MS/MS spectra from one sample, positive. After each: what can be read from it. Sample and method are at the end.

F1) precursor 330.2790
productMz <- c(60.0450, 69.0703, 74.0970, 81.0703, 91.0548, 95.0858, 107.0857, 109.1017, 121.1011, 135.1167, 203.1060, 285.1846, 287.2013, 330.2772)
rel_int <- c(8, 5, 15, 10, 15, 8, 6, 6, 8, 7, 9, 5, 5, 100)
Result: Tentative formulas, best first: C22H36NO+ (score 0.76, explains 68%). If C22H36NO+: fragment formulas: 135.1167 C10H15+, 109.1017 C8H13+, 107.0857 C8H11+, 95.0858 C7H11+, 91.0548 C7H7+, 81.0703 C6H9+, 74.0970 C4H12N+, 69.0703 C5H9+, 60.0450 C2H6NO+. Eluted at 525 s.

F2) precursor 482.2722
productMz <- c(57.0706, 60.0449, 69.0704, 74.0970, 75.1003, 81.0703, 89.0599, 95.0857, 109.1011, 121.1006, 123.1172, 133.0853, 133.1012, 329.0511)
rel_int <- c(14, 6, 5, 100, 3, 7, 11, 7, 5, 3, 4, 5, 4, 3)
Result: Fragments with one fitting formula: 109.1011 C8H13+, 95.0857 C7H11+, 89.0599 C4H9O2+, 81.0703 C6H9+, 74.0970 C4H12N+, 69.0704 C5H9+, 60.0449 C2H6NO+. Tentative formulas, best first: C23H41NNaO8+ (score 0.30, explains 67%); C29H40NO3S+ (score 0.26, explains 67%). Eluted at 530 s.

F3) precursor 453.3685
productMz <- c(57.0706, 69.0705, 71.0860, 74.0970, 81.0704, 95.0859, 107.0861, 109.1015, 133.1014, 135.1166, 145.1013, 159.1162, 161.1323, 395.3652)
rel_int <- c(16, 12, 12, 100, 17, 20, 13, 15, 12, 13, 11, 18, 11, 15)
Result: Tentative formulas, best first: C26H49N2O4+ (score 0.54, explains 71%). Top candidate: [M+H]+ of C26H48N2O4. If C26H49N2O4+: main product ions: 161.1323 C12H17+, 159.1162 C12H15+, 145.1013 C11H13+, 135.1166 C10H15+, 109.1015 C8H13+, 107.0861 C8H11+, 95.0859 C7H11+, 81.0704 C6H9+, 74.0970 C4H12N+, 71.0860 C5H11+, 69.0705 C5H9+, 57.0706 C4H9+. Eluted at 533 s.

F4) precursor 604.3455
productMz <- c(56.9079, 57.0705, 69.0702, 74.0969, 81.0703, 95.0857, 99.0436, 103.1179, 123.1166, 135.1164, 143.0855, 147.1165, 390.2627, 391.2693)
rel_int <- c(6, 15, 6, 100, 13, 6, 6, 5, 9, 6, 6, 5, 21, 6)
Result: Fragments with one fitting formula: 143.0855 C11H11+, 123.1166 C9H15+, 95.0857 C7H11+, 81.0703 C6H9+, 74.0969 C4H12N+, 69.0702 C5H9+. Tentative formulas, best first: C31H51NNaO9+ (score 0.46, explains 63%). Eluted at 534 s.

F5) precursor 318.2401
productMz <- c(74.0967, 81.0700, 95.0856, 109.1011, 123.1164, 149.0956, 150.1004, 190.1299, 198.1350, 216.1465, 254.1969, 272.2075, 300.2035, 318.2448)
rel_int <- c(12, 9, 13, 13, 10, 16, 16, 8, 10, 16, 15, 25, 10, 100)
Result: Fragments with one fitting formula: 109.1011 C8H13+, 95.0856 C7H11+, 81.0700 C6H9+, 74.0967 C4H12N+. Eluted at 538 s.

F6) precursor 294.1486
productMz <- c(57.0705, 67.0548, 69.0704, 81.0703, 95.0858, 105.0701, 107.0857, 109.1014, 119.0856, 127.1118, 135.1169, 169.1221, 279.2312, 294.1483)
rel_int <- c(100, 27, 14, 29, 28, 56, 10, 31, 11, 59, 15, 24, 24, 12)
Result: Ion formula probably C19H20NO2+. Confidence 0.60. Eluted at 539 s.
Annotated peaks: 57.0705 C4H9+ | 67.0548 C5H7+ | 69.0704 C5H9+ | 81.0703 C6H9+ | 95.0858 C7H11+ | 105.0701 C8H9+ | 107.0857 C8H11+ | 109.1014 C8H13+ | 119.0856 C9H11+ | 135.1169 C10H15+ | 294.1483 C19H20NO2+ precursor

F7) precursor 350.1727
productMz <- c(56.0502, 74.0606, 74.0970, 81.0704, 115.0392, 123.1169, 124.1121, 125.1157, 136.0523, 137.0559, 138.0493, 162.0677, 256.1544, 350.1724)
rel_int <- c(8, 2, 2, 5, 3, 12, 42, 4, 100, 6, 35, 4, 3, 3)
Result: Fragments with one fitting formula: 124.1121 C8H14N+, 123.1169 C9H15+, 81.0704 C6H9+. Eluted at 540 s.

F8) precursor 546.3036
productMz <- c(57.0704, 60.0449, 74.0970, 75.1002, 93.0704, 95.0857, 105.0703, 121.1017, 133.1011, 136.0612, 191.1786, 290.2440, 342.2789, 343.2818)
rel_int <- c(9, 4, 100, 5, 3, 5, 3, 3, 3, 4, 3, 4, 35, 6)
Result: Fragments with one fitting formula: 74.0970 C4H12N+, 57.0704 C4H9+. Tentative formulas, best first: C28H45NNaO8+ (score 0.18, explains 74%). Eluted at 540 s.

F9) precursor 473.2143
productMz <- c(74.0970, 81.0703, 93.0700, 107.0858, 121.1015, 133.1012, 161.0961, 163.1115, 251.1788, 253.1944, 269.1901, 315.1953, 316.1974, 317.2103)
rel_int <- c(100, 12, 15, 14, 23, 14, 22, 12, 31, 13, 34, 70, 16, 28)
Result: Fragments with one fitting formula: 161.0961 C11H13O+, 107.0858 C8H11+, 93.0700 C7H9+, 81.0703 C6H9+, 74.0970 C4H12N+. Eluted at 541 s.

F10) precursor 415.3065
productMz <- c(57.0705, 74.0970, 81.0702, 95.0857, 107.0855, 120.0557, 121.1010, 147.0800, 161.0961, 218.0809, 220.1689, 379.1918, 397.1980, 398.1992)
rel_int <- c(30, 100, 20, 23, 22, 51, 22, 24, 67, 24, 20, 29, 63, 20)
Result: Fragments with one fitting formula: 161.0961 C11H13O+, 120.0557 C6H6N3+, 107.0855 C8H11+, 95.0857 C7H11+, 81.0702 C6H9+, 74.0970 C4H12N+. Eluted at 542 s.

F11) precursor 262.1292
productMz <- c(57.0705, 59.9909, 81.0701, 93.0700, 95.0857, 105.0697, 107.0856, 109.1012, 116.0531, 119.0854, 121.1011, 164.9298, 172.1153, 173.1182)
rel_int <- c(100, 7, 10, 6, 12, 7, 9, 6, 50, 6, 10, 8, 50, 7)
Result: Ion C12H24NOS2+, likely [M+H]+ of C12H23NOS2; structure open. Confidence 0.78. Eluted at 545 s.
Annotated peaks: 57.0705 C4H9+ | 59.9909 CH2NS+ | 81.0701 C6H9+ | 93.0700 C7H9+ | 95.0857 C7H11+ | 105.0697 C8H9+ | 107.0856 C8H11+ | 109.1012 C8H13+ | 116.0531 C5H10NS+ | 119.0854 C9H11+ | 172.1153 C9H18NS+ loss of C3H6OS
Possible structures for C12H23NOS2 [M+H]+ (probability): 0.15 CCCCN(CCCC)C(=S)SCC(C)=O (in silico) | 0.03 CCCCN(CCCC)C(=S)SCC1CO1 (in silico) | 0.82 not listed

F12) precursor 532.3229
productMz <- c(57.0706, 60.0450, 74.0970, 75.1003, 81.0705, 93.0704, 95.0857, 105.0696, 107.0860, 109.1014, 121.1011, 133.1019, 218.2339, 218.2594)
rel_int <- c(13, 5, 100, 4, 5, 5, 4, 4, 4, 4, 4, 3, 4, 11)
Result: Fragments with one fitting formula: 93.0704 C7H9+, 74.0970 C4H12N+, 60.0450 C2H6NO+. Eluted at 545 s.

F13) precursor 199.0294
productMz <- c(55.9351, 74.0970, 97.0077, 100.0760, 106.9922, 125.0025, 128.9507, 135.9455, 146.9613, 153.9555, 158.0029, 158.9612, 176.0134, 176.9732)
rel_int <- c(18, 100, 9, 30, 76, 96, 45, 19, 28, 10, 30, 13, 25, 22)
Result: No confident match or formula. Eluted at 546 s.

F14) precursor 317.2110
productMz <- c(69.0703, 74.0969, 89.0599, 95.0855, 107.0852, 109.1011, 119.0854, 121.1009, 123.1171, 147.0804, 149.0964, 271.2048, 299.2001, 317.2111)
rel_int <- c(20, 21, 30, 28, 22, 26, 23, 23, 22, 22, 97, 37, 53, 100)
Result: Tentatively CC(C)(O)c1ccc2c(c1)CCC1C(C)(C(=O)O)CCCC21C (C20H28O3, [M+H]+). Confidence 0.61. Eluted at 548 s.
Annotated peaks: 69.0703 C5H9+ | 95.0855 C7H11+ | 107.0852 C8H11+ | 109.1011 C8H13+ | 119.0854 C9H11+ | 123.1171 C9H15+ | 147.0804 C10H11O+ | 149.0964 C10H13O+ | 317.2111 C20H29O3+ precursor
Possible structures for C20H28O3 [M+H]+ (probability): 0.61 CC(C)(O)c1ccc2c(c1)CCC1C(C)(C(=O)O)CCCC21C | 0.13 C=CC1(C)CC2CCC3C(C)(C(=O)O)CCCC3(C)C2=CC1=O | 0.06 CC(C)c1ccc2c(c1)C(O)CC1C(C)(C(=O)O)CCCC21C | 0.05 C=C1C(=O)C23CCC1CC2C1(C)CCCC(C)(C(=O)O)C1CC3 | 0.03 Majusanic acid E, CC(CO)c1ccc2c(c1)CCC1C(C)(C(=O)O)CCCC21C | 0.12 not listed

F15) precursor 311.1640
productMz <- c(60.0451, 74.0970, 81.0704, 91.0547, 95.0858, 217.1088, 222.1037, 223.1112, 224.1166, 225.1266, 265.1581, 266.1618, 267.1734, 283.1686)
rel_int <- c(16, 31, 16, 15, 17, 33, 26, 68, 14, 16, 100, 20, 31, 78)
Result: Ion formula C20H23O3+; adduct and structure open. Eluted at 548 s.

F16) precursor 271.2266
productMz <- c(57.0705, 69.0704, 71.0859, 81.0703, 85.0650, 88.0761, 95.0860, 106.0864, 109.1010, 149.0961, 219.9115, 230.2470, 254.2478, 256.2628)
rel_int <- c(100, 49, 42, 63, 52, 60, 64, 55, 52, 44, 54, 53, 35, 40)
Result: Fragments with one fitting formula: 109.1010 C8H13+, 95.0860 C7H11+, 85.0650 C5H9O+, 81.0703 C6H9+, 71.0859 C5H11+, 69.0704 C5H9+. Eluted at 550 s.

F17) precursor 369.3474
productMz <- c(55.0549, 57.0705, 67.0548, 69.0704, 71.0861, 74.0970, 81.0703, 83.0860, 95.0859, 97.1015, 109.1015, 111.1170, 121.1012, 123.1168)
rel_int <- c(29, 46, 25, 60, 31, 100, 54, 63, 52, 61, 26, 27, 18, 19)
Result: Ion formula probably C22H45N2O2+. Another ion of the same compound would help confirm this. Confidence 0.78. Eluted at 552 s.
Annotated peaks: 55.0549 C4H7+ | 57.0705 C4H9+ | 67.0548 C5H7+ | 69.0704 C5H9+ | 71.0861 C5H11+ | 74.0970 C4H12N+ | 81.0703 C6H9+ | 83.0860 C6H11+ | 95.0859 C7H11+ | 97.1015 C7H13+ | 109.1015 C8H13+ | 111.1170 C8H15+ | 123.1168 C9H15+

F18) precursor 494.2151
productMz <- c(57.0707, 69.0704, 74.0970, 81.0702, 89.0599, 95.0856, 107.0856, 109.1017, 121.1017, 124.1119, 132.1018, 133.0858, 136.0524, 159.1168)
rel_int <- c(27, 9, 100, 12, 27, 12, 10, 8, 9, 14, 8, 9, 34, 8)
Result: Fragments with one fitting formula: 159.1168 C12H15+, 132.1018 C6H14NO2+, 124.1119 C8H14N+, 109.1017 C8H13+, 107.0856 C8H11+, 95.0856 C7H11+, 89.0599 C4H9O2+, 81.0702 C6H9+, 74.0970 C4H12N+, 69.0704 C5H9+. Tentative formulas, best first: C21H37NO10P+ (score 0.15, explains 83%). Eluted at 552 s.

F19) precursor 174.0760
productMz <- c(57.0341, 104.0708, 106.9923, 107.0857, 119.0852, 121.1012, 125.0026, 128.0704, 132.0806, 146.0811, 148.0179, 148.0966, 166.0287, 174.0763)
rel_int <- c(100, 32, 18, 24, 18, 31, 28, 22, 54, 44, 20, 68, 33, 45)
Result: Ion formula C7H12NO4+; adduct and structure open. Eluted at 557 s.

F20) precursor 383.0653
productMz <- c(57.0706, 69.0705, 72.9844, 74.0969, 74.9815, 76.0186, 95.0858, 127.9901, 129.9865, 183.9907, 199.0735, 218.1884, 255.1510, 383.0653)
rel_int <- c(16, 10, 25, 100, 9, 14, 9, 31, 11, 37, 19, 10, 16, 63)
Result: Fragments with one fitting formula: 95.0858 C7H11+, 74.0969 C4H12N+, 69.0705 C5H9+. Eluted at 557 s.

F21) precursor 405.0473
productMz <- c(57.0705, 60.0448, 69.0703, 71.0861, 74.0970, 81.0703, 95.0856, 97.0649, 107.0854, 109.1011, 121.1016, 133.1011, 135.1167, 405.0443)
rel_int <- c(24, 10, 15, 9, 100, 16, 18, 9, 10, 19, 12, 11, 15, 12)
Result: Fragments with one fitting formula: 135.1167 C10H15+, 109.1011 C8H13+, 107.0854 C8H11+, 97.0649 C6H9O+, 95.0856 C7H11+, 81.0703 C6H9+, 74.0970 C4H12N+, 71.0861 C5H11+, 69.0703 C5H9+, 60.0448 C2H6NO+. Eluted at 558 s.

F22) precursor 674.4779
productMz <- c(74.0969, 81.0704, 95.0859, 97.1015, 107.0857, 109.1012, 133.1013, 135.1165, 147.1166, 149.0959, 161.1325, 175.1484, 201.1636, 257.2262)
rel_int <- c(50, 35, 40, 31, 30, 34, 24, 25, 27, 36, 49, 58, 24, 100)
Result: Fragments with one fitting formula: 161.1325 C12H17+, 109.1012 C8H13+, 107.0857 C8H11+, 97.1015 C7H13+, 95.0859 C7H11+, 81.0704 C6H9+, 74.0969 C4H12N+. Eluted at 558 s.

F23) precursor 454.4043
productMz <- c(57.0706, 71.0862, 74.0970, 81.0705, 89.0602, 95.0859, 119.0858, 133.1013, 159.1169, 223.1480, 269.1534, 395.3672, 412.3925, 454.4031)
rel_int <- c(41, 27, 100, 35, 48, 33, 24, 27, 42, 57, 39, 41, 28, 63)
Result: Fragments with one fitting formula: 159.1169 C12H15+, 119.0858 C9H11+, 95.0859 C7H11+, 89.0602 C4H9O2+, 74.0970 C4H12N+. Eluted at 559 s.

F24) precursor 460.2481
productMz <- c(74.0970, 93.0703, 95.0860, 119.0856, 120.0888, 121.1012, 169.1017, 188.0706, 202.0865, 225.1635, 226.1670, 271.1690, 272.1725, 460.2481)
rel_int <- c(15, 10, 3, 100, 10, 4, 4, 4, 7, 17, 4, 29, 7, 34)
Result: Tentative formulas, best first: C29H34NO4+ (score 0.71, explains 79%). If C29H34NO4+: fragment formulas: 271.1690 C18H23O2+, 225.1635 C17H21+, 202.0865 C12H12NO2+, 188.0706 C11H10NO2+, 119.0856 C9H11+, 93.0703 C7H9+, 74.0970 C4H12N+. Eluted at 560 s.

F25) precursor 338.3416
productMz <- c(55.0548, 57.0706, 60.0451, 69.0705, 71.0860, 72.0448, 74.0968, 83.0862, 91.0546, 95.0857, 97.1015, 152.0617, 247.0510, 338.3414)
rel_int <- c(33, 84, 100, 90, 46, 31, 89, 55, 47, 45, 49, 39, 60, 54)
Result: [M+H]+ of C22H43NO; a weak lead is amylamine-C17:1, CCCCCCC=CCCCCCCCCC(=O)NCCCCC or something close to it. Confidence 0.54. Eluted at 560 s.
Annotated peaks: 55.0548 C4H7+ | 57.0706 C4H9+ | 60.0451 C2H6NO+ | 69.0705 C5H9+ | 71.0860 C5H11+ | 72.0448 C3H6NO+ | 74.0968 C4H12N+ | 83.0862 C6H11+ | 91.0546 C7H7+ | 95.0857 C7H11+ | 97.1015 C7H13+ | 338.3414 C22H44NO+ precursor

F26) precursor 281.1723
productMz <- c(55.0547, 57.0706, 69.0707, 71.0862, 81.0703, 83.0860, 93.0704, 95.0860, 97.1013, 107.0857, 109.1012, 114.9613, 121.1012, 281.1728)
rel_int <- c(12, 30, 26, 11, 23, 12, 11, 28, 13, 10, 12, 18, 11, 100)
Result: Ion C14H26NaO4+, likely [M+Na]+ of C14H26O4; structure open. Confidence 0.71. Eluted at 561 s.
Annotated peaks: 55.0547 C4H7+ | 57.0706 C4H9+ | 69.0707 C5H9+ | 71.0862 C5H11+ | 81.0703 C6H9+ | 83.0860 C6H11+ | 93.0704 C7H9+ | 95.0860 C7H11+ | 97.1013 C7H13+ | 107.0857 C8H11+ | 109.1012 C8H13+ | 281.1728 C14H26NaO4+ precursor
Possible structures for C14H26O4 [M+Na]+ (probability): 0.10 Tetradecanedioic acid, O=C(O)CCCCCCCCCCCCC(=O)O | 0.90 not listed

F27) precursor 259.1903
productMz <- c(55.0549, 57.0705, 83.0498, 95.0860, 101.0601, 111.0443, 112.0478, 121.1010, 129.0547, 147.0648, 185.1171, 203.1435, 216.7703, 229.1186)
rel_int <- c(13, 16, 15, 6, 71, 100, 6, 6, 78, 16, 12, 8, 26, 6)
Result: Ion C14H27O4+, likely [M+H]+ of C14H26O4; structure open. Class: Fatty Acyls. Confidence 0.97. Eluted at 562 s.
Annotated peaks: 55.0549 C4H7+ | 57.0705 C4H9+ | 83.0498 C5H7O+ | 95.0860 C7H11+ | 101.0601 C5H9O2+ | 111.0443 C6H7O2+ | 129.0547 C6H9O3+ | 147.0648 C6H11O4+ | 185.1171 C10H17O3+ loss of C4H10O
Possible structures for C14H26O4 [M+H]+ (probability): 0.19 Diisobutyl adipate, CC(C)COC(=O)CCCCC(=O)OCC(C)C | 0.16 dibutyladipate, CCCCOC(=O)CCCCC(=O)OCCCC | 0.65 not listed

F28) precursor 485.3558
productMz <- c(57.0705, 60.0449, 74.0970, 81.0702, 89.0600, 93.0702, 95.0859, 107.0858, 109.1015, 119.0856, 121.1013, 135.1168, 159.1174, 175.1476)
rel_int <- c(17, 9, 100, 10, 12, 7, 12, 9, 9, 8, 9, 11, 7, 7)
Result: Fragments with one fitting formula: 159.1174 C12H15+, 135.1168 C10H15+, 119.0856 C9H11+, 109.1015 C8H13+, 107.0858 C8H11+, 95.0859 C7H11+, 93.0702 C7H9+, 89.0600 C4H9O2+, 81.0702 C6H9+, 74.0970 C4H12N+, 60.0449 C2H6NO+. Eluted at 563 s.

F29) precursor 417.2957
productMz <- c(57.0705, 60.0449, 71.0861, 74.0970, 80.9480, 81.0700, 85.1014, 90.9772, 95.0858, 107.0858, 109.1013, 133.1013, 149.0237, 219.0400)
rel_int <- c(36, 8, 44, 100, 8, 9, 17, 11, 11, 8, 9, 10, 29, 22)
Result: Fragments with one fitting formula: 109.1013 C8H13+, 107.0858 C8H11+, 95.0858 C7H11+, 85.1014 C6H13+, 81.0700 C6H9+, 74.0970 C4H12N+, 71.0861 C5H11+, 60.0449 C2H6NO+. Eluted at 566 s.

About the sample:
Source given for the study: environmental samples
Instrument: Q Exactive HF
Preparation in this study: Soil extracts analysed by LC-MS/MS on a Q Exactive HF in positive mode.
Material: forest soil
Method: positive mode LC-MS/MS, Q Exactive HF
Setting: forest
Study: Tuebingen Forest Soil Meta-Metabolome
